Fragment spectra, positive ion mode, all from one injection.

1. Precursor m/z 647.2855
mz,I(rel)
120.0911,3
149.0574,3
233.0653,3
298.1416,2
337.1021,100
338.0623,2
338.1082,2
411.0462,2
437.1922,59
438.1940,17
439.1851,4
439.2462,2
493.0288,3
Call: No confident formula. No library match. Elutes at 5.2 min.

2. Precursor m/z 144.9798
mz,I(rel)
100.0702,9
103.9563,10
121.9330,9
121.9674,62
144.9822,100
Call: Reads as inorganic or metal-containing ion. This scan alone may not settle the call. Elutes at 6.9 min.

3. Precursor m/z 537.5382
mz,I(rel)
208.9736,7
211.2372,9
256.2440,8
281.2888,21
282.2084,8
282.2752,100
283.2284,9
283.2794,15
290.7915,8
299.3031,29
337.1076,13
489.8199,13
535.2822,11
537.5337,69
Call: Tentative composition C34H69N2O2+. The call may need more than this one scan. Much of the strong signal is not assigned to this ion. Elutes at 9.4 min.

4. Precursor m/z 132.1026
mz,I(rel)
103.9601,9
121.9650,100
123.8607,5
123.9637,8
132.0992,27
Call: The ion is C6H14NO2+. This scan alone may not settle the call. Much of the strong signal is not assigned to this ion. Elutes at 9.9 min.

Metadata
Acquired on: maXis
This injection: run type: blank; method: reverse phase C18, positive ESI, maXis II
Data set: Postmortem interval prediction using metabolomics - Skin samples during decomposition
